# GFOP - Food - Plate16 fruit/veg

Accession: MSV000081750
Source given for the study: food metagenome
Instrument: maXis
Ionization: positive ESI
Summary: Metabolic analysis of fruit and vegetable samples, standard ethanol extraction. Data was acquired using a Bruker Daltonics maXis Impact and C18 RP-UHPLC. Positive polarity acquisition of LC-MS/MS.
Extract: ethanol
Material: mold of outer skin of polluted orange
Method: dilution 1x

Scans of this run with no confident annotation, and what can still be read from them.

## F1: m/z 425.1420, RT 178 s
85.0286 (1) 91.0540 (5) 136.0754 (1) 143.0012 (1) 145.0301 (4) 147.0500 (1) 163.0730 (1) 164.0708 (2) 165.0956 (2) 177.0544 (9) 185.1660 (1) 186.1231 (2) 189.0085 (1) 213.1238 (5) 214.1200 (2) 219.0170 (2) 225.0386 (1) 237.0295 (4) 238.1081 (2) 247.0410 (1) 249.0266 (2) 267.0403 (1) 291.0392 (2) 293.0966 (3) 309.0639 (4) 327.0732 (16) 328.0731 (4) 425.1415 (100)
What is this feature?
Small ions: 136.0754 C8H10NO+, 91.0540 C7H7+, 85.0286 C4H5O2+. Commonly read as 91.0540 (benzyl or tropylium), though other structures fit. No confident formula. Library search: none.

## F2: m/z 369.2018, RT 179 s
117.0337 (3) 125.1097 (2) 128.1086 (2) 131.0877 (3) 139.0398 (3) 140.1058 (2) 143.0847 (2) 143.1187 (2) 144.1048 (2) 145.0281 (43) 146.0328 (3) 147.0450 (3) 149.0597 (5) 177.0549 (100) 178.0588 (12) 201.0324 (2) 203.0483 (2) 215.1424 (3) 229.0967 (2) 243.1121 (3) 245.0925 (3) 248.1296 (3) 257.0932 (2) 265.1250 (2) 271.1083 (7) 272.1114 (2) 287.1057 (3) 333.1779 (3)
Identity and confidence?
Ion formula probably C18H29N2O6+.
Assigned peaks: m/z 271.1083 C15H15N2O3+ loss of C3H14O3 | m/z 177.0549 C10H9O3+ | m/z 149.0597 C9H9O2+ | m/z 145.0281 C9H5O2+

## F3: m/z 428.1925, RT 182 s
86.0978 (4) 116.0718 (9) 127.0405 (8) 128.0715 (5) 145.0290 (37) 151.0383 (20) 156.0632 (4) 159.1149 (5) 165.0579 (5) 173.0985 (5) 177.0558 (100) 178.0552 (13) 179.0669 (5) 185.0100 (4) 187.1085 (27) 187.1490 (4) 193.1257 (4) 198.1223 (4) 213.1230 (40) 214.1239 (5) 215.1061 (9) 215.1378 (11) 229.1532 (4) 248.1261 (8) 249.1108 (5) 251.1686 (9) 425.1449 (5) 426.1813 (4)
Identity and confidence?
Ion formula probably C20H30NO9+. This scan alone may not settle the call.

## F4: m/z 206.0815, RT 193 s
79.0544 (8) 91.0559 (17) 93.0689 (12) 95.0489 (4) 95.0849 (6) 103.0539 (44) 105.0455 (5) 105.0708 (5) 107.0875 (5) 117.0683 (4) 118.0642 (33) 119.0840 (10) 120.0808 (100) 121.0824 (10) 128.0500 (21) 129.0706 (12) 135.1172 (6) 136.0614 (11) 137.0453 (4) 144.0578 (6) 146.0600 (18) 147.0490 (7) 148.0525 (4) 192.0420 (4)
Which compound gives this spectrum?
C11H12NO3+; most likely C11H11NO3 as [M+H]+. No structure assigned. This scan alone may not settle the call.
Assigned peaks: m/z 146.0600 C9H8NO+ loss of C2H4O2 | m/z 129.0706 C10H9+ loss of CH3NO3 | m/z 128.0500 C9H6N+ loss of C2H6O3 | m/z 120.0808 C8H10N+ loss of C3H2O3 | m/z 118.0642 C8H8N+ loss of C3H4O3 | m/z 105.0708 C8H9+ | m/z 103.0539 C8H7+ | m/z 95.0489 C6H7O+ | m/z 93.0689 C7H9+ | m/z 79.0544 C6H7+

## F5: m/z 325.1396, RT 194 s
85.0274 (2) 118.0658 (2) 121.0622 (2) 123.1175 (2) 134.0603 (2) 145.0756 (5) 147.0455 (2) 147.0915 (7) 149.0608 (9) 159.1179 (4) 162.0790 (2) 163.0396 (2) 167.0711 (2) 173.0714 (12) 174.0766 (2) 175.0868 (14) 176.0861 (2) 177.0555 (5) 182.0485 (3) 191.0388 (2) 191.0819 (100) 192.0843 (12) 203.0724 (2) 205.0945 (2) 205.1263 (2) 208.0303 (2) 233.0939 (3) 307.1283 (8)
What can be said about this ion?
Likely Quinoxalinedione + 2Methyl +, Cc1cc2[nH]c(=O)c(=O)n(CC(O)C(O)C(O)CO)c2cc1C (C15H20N2O6, [M+H]+). Likely class: Diazanaphthalenes.
Ranked candidates for C15H20N2O6 [M+H]+: Quinoxalinedione + 2Methyl +, Cc1cc2[nH]c(=O)c(=O)n(CC(O)C(O)C(O)CO)c2cc1C (76%) | Cc1cc2[nH]c(=O)c(=O)[nH]c2c(CC(O)C(O)C(O)CO)c1C (5%) | none of these (19%)
Assigned peaks: m/z 307.1283 C15H19N2O5+ loss of H2O | m/z 191.0819 C10H11N2O2+ (*n1c(=O)c(=O)[nH]c2cc(C)c(C)cc21) | m/z 177.0555 C10H9O3+ | m/z 175.0868 C10H11N2O+ | m/z 173.0714 C10H9N2O+ | m/z 147.0915 C9H11N2+ | m/z 145.0756 C9H9N2+

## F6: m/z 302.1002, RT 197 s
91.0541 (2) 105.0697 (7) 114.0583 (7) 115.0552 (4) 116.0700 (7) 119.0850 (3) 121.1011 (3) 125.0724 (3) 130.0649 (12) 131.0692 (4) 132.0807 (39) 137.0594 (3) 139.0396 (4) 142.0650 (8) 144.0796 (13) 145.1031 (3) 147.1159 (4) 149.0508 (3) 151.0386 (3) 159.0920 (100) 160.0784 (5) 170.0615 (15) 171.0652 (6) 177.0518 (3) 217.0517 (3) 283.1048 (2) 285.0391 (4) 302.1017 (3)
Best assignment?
Ion formula C14H17NNaO5+; adduct and structure open. Another ion of the same compound would help confirm this. Much of the strong signal is not assigned to this ion.

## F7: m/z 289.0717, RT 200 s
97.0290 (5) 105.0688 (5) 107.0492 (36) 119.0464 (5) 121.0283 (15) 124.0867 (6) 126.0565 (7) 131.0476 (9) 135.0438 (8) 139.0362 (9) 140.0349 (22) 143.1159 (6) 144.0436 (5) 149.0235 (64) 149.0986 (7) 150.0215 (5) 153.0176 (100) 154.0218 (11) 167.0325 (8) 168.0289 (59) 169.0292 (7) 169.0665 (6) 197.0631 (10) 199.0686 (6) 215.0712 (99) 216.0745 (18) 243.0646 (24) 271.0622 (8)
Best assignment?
[M+H]+ of C15H12O6; best candidate, uncertain: Dihydrokaempferol, O=C1c2c(O)cc(O)cc2OC(c2ccc(O)cc2)C1O.
Ranked candidates for C15H12O6 [M+H]+: Dihydrokaempferol, O=C1c2c(O)cc(O)cc2OC(c2ccc(O)cc2)C1O (70%) | none of these (30%)
Assigned peaks: m/z 243.0646 C14H11O4+ loss of CH2O2 | m/z 215.0712 C13H11O3+ loss of C2H2O3 | m/z 153.0176 C7H5O4+ | m/z 149.0235 C8H5O3+ | m/z 135.0438 C8H7O2+ | m/z 121.0283 C7H5O2+ | m/z 107.0492 C7H7O+ | m/z 97.0290 C5H5O2+

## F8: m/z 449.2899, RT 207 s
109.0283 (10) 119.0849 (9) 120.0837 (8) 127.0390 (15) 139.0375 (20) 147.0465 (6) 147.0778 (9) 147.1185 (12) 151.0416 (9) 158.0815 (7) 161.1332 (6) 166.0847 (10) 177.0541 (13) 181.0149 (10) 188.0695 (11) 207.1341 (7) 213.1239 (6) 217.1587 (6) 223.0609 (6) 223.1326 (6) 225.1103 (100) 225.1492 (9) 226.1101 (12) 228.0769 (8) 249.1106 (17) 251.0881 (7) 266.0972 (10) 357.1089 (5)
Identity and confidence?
Ion formula C26H41O6+; adduct and structure open. This scan alone may not settle the call.

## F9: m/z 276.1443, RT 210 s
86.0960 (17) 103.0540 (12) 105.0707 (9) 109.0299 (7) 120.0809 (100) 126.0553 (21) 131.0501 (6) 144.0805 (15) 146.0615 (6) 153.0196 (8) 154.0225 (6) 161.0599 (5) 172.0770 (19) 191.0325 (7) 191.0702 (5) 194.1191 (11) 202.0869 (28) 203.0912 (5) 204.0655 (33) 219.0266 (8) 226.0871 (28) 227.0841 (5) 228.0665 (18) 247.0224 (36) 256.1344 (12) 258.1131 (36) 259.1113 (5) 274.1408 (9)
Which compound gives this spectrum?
Ion formula probably C12H22NO6+.

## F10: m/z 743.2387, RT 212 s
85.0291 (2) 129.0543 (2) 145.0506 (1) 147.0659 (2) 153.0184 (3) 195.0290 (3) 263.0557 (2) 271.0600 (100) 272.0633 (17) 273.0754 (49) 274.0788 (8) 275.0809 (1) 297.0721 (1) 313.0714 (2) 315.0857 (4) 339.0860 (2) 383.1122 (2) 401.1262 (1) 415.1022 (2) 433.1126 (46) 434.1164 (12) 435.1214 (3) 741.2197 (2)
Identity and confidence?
C33H43O19+; most likely C33H42O19 as [M+H]+. No structure assigned.
Ranked candidates for C33H42O19 [M+H]+: CC1OC(OCC2OC(Oc3cc(O)c4c(c3)OC(c3ccc(OC5OC(CO)C(O)C(O)C5O)cc3)CC4=O)C(O)C(O)C2O)C(O)C(O)C1O (8%) | CC1OC(OC2C(Oc3cc(O)c4c(c3)OC(c3ccc(O)cc3)CC4=O)OC(COC3OC(CO)C(O)C(O)C3O)C(O)C2O)C(O)C(O)C1O (in silico) (8%) | CC1OC(OC2C(Oc3cc(O)c4c(c3)OC(c3ccc(O)cc3)CC4=O)OC(CO)C(O)C2O)C(O)C(O)C1OC1OC(CO)C(O)C(O)C1O (6%) | CC1OC(OC2C(Oc3cc(O)c4c(c3)OC(c3ccc(OC5OC(CO)C(O)C(O)C5O)cc3)CC4=O)OC(CO)C(O)C2O)C(O)C(O)C1O (4%) | none of these (74%)
Assigned peaks: m/z 433.1126 C21H21O10+ | m/z 273.0754 C15H13O5+ | m/z 271.0600 C15H11O5+

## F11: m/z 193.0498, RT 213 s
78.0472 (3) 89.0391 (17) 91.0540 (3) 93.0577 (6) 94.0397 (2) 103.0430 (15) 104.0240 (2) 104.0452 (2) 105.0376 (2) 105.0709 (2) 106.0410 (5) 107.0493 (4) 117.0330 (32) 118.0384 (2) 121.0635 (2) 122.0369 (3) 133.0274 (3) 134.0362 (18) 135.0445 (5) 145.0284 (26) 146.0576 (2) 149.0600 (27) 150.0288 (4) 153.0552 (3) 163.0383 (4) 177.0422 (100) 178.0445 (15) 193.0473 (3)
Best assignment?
Ion formula C10H9O4+; adduct and structure open. Much of the strong signal is not assigned to this ion.

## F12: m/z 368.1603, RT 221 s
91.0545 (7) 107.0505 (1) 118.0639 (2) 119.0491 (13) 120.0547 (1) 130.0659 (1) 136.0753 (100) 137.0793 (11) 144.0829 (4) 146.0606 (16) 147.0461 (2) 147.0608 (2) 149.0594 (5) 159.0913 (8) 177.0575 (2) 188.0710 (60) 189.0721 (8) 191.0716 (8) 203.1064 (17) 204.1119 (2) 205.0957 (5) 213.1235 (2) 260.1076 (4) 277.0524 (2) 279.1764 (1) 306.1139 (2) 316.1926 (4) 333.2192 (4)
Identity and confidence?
Likely YW dipeptide, NC(Cc1ccc(O)cc1)C(=O)NC(Cc1c[nH]c2ccccc12)C(=O)O or a close isomer (C20H21N3O4, [M+H]+).
Ranked candidates for C20H21N3O4 [M+H]+: YW dipeptide, NC(Cc1ccc(O)cc1)C(=O)NC(Cc1c[nH]c2ccccc12)C(=O)O (72%) | none of these (28%)
Assigned peaks: m/z 203.1064 C13H15O2+ | m/z 188.0710 C11H10NO2+ | m/z 159.0913 C10H11N2+ | m/z 149.0594 C9H9O2+ | m/z 146.0606 C9H8NO+ | m/z 136.0753 C8H10NO+ | m/z 119.0491 C8H7O+ | m/z 91.0545 C7H7+

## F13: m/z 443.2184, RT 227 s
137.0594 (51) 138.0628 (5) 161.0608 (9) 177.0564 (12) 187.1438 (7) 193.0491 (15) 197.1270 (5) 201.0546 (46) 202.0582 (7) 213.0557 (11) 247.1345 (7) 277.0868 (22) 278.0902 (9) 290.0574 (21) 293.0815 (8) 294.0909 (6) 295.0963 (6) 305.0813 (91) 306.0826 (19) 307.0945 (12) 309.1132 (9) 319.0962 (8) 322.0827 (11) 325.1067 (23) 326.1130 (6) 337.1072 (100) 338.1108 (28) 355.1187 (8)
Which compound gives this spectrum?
Ion formula probably C24H31N2O6+. Much of the strong signal is not assigned to this ion.

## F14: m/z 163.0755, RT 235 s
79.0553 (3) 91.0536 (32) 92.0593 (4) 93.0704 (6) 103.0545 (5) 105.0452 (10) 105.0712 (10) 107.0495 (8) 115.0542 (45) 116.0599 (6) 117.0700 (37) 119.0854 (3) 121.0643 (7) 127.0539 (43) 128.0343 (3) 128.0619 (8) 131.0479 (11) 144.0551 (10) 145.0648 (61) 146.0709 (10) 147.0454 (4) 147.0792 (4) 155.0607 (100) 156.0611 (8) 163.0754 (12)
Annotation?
C10H11O2+; most likely C10H10O2 as [M+H]+. No structure assigned.
Ranked candidates for C10H10O2 [M+H]+: p-hydroxyphenylbut-3-ene-2-one, CC(=O)C=Cc1ccc(O)cc1 (15%) | none of these (85%)
Assigned peaks: m/z 163.0754 precursor | m/z 145.0648 C10H9O+ loss of H2O | m/z 127.0539 C10H7+ loss of 2 H2O | m/z 121.0643 C8H9O+ loss of C2H2O | m/z 117.0700 C9H9+ loss of CH2O2 | m/z 115.0542 C9H7+ loss of CH4O2 | m/z 107.0495 C7H7O+ loss of C3H4O | m/z 103.0545 C8H7+ loss of C2H4O2 | m/z 93.0704 C7H9+ loss of C3H2O2 | m/z 91.0536 C7H7+ loss of C3H4O2

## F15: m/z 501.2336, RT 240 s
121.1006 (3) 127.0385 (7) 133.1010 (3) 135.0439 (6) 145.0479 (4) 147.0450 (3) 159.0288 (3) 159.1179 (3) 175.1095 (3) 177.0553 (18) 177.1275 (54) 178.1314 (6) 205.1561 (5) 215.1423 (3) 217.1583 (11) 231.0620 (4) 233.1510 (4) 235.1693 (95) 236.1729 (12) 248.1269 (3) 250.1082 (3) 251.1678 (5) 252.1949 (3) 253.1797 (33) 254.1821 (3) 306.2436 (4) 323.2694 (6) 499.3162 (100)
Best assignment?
C24H37O11+; most likely C24H36O11 as [M+H]+. No structure assigned.
Assigned peaks: m/z 253.1797 C15H25O3+ | m/z 235.1693 C15H23O2+ | m/z 217.1583 C15H21O+ | m/z 177.1275 C12H17O+ | m/z 177.0553 C10H9O3+ | m/z 135.0439 C8H7O2+ | m/z 127.0385 C6H7O3+

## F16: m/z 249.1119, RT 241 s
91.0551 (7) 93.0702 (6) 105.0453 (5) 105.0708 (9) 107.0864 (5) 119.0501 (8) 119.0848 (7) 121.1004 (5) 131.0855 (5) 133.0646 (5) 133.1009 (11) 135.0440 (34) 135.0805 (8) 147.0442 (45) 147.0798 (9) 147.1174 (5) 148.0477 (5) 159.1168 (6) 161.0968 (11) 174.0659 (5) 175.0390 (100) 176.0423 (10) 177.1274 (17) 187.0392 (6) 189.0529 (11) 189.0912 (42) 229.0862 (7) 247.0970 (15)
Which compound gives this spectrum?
C14H17O4+; most likely C14H16O4 as [M+H]+. No structure assigned.
Assigned peaks: m/z 189.0912 C12H13O2+ loss of C2H4O2 | m/z 187.0392 C11H7O3+ loss of C3H10O | m/z 177.1274 C12H17O+ loss of C2O3 | m/z 175.0390 C10H7O3+ loss of C4H10O | m/z 161.0968 C11H13O+ loss of C3H4O3 | m/z 159.1168 C12H15+ loss of C2H2O4 | m/z 147.1174 C11H15+ | m/z 147.0798 C10H11O+ | m/z 147.0442 C9H7O2+ | m/z 135.0805 C9H11O+ | m/z 135.0440 C8H7O2+ | m/z 133.1009 C10H13+ | m/z 133.0646 C9H9O+ | m/z 131.0855 C10H11+ | m/z 121.1004 C9H13+ | m/z 119.0848 C9H11+ | m/z 119.0501 C8H7O+ | m/z 107.0864 C8H11+ | m/z 105.0708 C8H9+ | m/z 93.0702 C7H9+ | m/z 91.0551 C7H7+

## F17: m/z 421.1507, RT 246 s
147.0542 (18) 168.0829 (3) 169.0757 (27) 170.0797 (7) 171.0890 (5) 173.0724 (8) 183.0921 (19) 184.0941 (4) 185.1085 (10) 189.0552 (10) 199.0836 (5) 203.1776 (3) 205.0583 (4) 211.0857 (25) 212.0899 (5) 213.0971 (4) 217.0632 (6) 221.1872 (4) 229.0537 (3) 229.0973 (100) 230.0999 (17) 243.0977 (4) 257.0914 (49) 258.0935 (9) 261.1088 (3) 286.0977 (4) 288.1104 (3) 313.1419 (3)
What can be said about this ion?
[M+H]+ of C22H20N4O5; best candidate, uncertain: Fumigatoside F, CC1NC2N(C1=O)c1ccccc1C2(O)CC(C(=O)O)n1cnc2ccccc2c1=O.
Ranked candidates for C22H20N4O5 [M+H]+: Fumigatoside F, CC1NC2N(C1=O)c1ccccc1C2(O)CC(C(=O)O)n1cnc2ccccc2c1=O (63%) | none of these (37%)
Assigned peaks: m/z 257.0914 C14H13N2O3+ | m/z 229.0973 C13H13N2O2+ | m/z 211.0857 C13H11N2O+ | m/z 189.0552 C11H9O3+ | m/z 183.0921 C12H11N2+ | m/z 169.0757 C11H9N2+

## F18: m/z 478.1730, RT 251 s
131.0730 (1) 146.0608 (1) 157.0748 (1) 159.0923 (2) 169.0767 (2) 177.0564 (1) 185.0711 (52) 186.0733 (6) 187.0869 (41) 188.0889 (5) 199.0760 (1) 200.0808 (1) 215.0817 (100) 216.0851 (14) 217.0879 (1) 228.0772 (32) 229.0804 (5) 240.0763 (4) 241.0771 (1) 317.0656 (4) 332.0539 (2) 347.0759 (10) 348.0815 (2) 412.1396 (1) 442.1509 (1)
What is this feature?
Ion formula probably C24H24N5O6+.
Ranked candidates for C24H23N5O6 [M+H]+: COc1ccc(-c2ccc(=O)n(CC(=O)N3CC4CC(C3)c3ccc([N+](=O)[O-])c(=O)n3C4)n2)cc1 (12%) | CC1NC2N(C1=O)c1c(O)cccc1C2(O)CC1C(=O)NC(C)(O)c2nc3ccccc3c(=O)n21 (in silico) (6%) | none of these (82%)
Assigned peaks: m/z 240.0763 C13H10N3O2+ | m/z 228.0772 C12H10N3O2+ | m/z 215.0817 C12H11N2O2+ | m/z 187.0869 C11H11N2O+ | m/z 185.0711 C11H9N2O+

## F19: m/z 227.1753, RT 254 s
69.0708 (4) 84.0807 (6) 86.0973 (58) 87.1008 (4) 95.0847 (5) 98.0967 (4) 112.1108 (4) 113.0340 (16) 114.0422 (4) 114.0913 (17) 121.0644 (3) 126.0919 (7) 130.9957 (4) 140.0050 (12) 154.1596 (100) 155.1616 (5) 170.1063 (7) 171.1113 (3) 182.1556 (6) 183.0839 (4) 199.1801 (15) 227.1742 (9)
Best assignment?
Ion formula probably C12H23N2O2+. This spectrum alone may not be enough to confirm it.
Ranked candidates for C12H22N2O2 [M+H]+: Cyclo(L-leucyl-leucyl), CC(C)CC1NC(=O)C(CC(C)C)NC1=O (28%) | none of these (72%)
Assigned peaks: m/z 227.1742 precursor | m/z 199.1801 C11H23N2O+ loss of CO | m/z 154.1596 C10H20N+ loss of C2H3NO2 | m/z 126.0919 C7H12NO+ | m/z 114.0913 C6H12NO+ | m/z 113.0340 C4H5N2O2+ | m/z 98.0967 C6H12N+ | m/z 95.0847 C7H11+ | m/z 86.0973 C5H12N+ | m/z 84.0807 C5H10N+ | m/z 69.0708 C5H9+
